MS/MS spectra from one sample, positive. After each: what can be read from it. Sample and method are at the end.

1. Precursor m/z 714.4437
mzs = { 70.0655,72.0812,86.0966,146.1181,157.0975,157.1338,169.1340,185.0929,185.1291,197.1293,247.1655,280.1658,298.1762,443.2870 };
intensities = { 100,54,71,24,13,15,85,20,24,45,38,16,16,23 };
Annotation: Fragments with one fitting formula: 169.1340 C9H17N2O+, 157.1338 C8H17N2O+, 157.0975 C7H13N2O2+, 146.1181 C7H16NO2+, 86.0966 C5H12N+, 72.0812 C4H10N+, 70.0655 C4H8N+. Often a marker: 86.0966 (leucine or isoleucine immonium), 70.0655 (proline immonium); isomers are possible. Eluted at 175 s.

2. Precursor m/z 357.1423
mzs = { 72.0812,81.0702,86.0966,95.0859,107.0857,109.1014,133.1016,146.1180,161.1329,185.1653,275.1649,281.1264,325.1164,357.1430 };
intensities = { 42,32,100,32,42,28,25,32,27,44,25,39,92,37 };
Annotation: C17H22N2NaO5+; most likely C17H22N2O5 as [M+Na]+. No structure assigned. This ion alone may not settle the call. Eluted at 179 s.
Peaks: 72.0812 C4H10N+ | 81.0702 C6H9+ | 86.0966 C5H12N+ | 95.0859 C7H11+ | 107.0857 C8H11+ | 109.1014 C8H13+ | 133.1016 C10H13+ | 146.1180 C7H16NO2+ | 161.1329 C12H17+ | 281.1264 C15H18N2NaO2+ loss of C2H4O3 | 325.1164 C16H18N2NaO4+ loss of CH4O | 357.1430 precursor

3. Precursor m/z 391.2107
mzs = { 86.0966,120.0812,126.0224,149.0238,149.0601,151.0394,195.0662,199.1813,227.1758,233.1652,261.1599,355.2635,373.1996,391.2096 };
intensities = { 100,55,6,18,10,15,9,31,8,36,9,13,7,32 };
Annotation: Fragments with one fitting formula: 120.0812 C8H10N+, 86.0966 C5H12N+. Often a marker: 120.0812 (phenylalanine immonium), 86.0966 (leucine or isoleucine immonium); isomers are possible. Eluted at 173 s.

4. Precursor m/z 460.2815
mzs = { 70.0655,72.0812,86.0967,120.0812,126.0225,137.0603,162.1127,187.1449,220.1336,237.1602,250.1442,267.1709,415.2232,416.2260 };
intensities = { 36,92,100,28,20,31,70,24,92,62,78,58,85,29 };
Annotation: Ranked ion formulas (unconfirmed): C25H38N3O5+, score 0.54. Top candidate: [M+H]+ of C25H37N3O5. Under C25H38N3O5+: fragments: 415.2232 C23H31N2O5+, 267.1709 C14H23N2O3+, 250.1442 C14H20NO3+, 237.1602 C13H21N2O2+, 220.1336 C13H18NO2+, 187.1449 C9H19N2O2+, 162.1127 C7H16NO3+, 137.0603 C8H9O2+, 120.0812 C8H10N+, 86.0967 C5H12N+, 72.0812 C4H10N+, 70.0655 C4H8N+. Mass differences fit C2H7N to 415.2232. Eluted at 164 s.

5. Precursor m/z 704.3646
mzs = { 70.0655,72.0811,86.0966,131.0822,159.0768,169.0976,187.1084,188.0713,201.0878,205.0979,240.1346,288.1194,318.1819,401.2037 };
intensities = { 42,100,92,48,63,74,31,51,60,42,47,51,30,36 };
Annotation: C33H50N7O10+; most likely C33H49N7O10 as [M+H]+. No structure assigned. Eluted at 165 s.
Peaks: 70.0655 C4H8N+ | 72.0811 C4H10N+ | 86.0966 C5H12N+ | 131.0822 C5H11N2O2+ | 159.0768 C6H11N2O3+ | 169.0976 C8H13N2O2+ | 187.1084 C8H15N2O3+ | 188.0713 C11H10NO2+ | 201.0878 C8H13N2O4+ | 205.0979 C11H13N2O2+ | 240.1346 C11H18N3O3+ | 288.1194 C11H18N3O6+ | 318.1819 C17H24N3O3+ | 401.2037 C17H29N4O7+

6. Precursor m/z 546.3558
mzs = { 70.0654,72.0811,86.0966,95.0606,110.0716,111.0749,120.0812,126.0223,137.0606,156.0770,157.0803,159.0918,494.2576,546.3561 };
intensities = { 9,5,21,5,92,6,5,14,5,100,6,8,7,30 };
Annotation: Tentatively CC(CCC(=O)O)C1CCC2C3C(O)CC4CC(NC(Cc5cnc[nH]5)C(=O)O)CCC4(C)C3CC(O)C12C (C30H47N3O6, [M+H]+). Eluted at 177 s.
Possible structures for C30H47N3O6 [M+H]+ (probability): CC(CCC(=O)O)C1CCC2C3C(O)CC4CC(NC(Cc5cnc[nH]5)C(=O)O)CCC4(C)C3CC(O)C12C 55% | not listed 45%
Peaks: 70.0654 C4H8N+ | 72.0811 C4H10N+ | 86.0966 C5H12N+ | 95.0606 C5H7N2+ | 110.0716 C5H8N3+ | 120.0812 C8H10N+ | 137.0606 C8H9O2+ | 156.0770 C6H10N3O2+ | 159.0918 C10H11N2+ | 546.3561 precursor

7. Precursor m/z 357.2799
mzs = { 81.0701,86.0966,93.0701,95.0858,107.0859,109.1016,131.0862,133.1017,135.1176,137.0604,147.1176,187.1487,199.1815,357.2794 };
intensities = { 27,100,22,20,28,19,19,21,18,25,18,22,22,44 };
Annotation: Fragments with one fitting formula: 147.1176 C11H15+, 137.0604 C8H9O2+, 135.1176 C10H15+, 133.1017 C10H13+, 131.0862 C10H11+, 109.1016 C8H13+, 107.0859 C8H11+, 95.0858 C7H11+, 93.0701 C7H9+, 86.0966 C5H12N+, 81.0701 C6H9+. Often a marker: 86.0966 (leucine or isoleucine immonium); isomers are possible. Eluted at 169 s.

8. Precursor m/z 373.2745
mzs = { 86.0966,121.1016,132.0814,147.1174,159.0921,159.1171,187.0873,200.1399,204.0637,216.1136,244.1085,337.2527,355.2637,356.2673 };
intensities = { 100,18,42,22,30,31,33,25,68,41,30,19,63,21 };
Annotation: Mass differences fit H2O to 355.2637, 2 H2O to 337.2527. Fragments with one fitting formula: 159.1171 C12H15+, 159.0921 C10H11N2+, 147.1174 C11H15+, 132.0814 C9H10N+, 121.1016 C9H13+, 86.0966 C5H12N+. Often a marker: 159.0921 (tryptophan immonium), 86.0966 (leucine or isoleucine immonium); isomers are possible. Eluted at 159 s.

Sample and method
Sample origin: Mus musculus
Instrument: Q-Exactive
Study design: Fecal metabolomes of atherosclerosis-prone knockout mice on a high-fat diet were followed over time. Mice were exposed to intermittent hypoxia and hypercapnia (a model of sleep apnea) or room air to find gut metabolites predicting exposure.
Sample: material: feces
Project: assorted dataset
Keywords: hypoxia atherosclerosis sleep apnea
